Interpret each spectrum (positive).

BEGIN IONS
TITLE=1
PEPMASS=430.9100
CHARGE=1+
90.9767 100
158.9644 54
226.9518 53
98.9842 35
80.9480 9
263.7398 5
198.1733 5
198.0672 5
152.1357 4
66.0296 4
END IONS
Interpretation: Reads as inorganic or metal-containing ion. It comes off at 10.5 min.

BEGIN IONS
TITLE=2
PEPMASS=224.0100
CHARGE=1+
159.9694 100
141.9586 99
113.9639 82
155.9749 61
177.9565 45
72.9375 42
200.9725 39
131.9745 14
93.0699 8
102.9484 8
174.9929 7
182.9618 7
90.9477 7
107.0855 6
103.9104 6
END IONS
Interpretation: Reads as inorganic or metal-containing ion. It comes off at 10.5 min.

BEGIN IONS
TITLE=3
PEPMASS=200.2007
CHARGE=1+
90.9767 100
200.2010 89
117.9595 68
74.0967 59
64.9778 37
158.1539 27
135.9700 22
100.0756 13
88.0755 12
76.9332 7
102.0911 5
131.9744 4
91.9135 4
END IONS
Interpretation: C12H26NO+; most likely C12H25NO as [M+H]+. No structure assigned. Some main peaks are unassigned, so the spectrum may be mixed. It comes off at 10.5 min.

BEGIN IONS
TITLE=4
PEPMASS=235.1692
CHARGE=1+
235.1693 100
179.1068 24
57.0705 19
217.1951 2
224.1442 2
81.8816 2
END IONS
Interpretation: C15H23O2+; most likely C15H22O2 as [M+H]+. No structure assigned. It comes off at 10.5 min.
Peak formulas, by exact mass: 57.0705: C4H9+ (loss of C11H14O2); 179.1068: C11H15O2+ (loss of C4H8); 235.1693: C15H23O2+ (precursor)
Chance of each structure for C15H22O2 [M+H]+: 3,5-Ditert-butyl-4-hydroxybenzaldehyde, CC(C)(C)c1cc(C=O)cc(C(C)(C)C)c1O (0.32); 3,5-Di-tert-butylsalicylaldehyde, CC(C)(C)c1cc(C=O)c(O)c(C(C)(C)C)c1 (0.09); 1-(4-butoxyphenyl)pentan-1-one, CCCCOc1ccc(C(=O)CCCC)cc1 (0.07); none of these (0.52)

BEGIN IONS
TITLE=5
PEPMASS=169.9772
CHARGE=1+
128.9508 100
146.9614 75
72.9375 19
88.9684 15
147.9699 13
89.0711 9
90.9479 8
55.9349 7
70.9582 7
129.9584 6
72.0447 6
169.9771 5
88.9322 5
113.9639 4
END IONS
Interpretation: Reads as inorganic or metal-containing ion. It comes off at 10.6 min.

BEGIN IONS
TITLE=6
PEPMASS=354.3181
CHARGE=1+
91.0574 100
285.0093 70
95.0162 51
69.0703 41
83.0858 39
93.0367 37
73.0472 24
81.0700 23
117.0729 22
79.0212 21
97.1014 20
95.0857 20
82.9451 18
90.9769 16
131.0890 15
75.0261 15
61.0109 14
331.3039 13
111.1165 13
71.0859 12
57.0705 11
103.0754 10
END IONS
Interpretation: Unknown. It comes off at 10.6 min.

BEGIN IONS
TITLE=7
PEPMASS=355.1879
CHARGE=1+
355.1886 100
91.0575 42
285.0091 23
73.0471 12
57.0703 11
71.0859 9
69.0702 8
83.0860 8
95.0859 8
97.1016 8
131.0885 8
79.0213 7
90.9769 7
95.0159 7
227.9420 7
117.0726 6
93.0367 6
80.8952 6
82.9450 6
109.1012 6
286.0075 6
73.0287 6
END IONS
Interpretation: Ion formula probably C20H28NaO4+. It comes off at 10.6 min.

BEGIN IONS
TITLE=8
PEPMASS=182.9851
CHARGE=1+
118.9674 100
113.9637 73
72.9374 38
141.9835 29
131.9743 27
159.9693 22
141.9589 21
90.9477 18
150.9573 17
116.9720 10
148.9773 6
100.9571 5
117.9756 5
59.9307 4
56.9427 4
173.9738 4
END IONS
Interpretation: Reads as inorganic or metal-containing ion. It comes off at 10.6 min.

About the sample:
Instrument: Q Exactive
Run type: blank
Title: ONR Primary - Rat - fecal
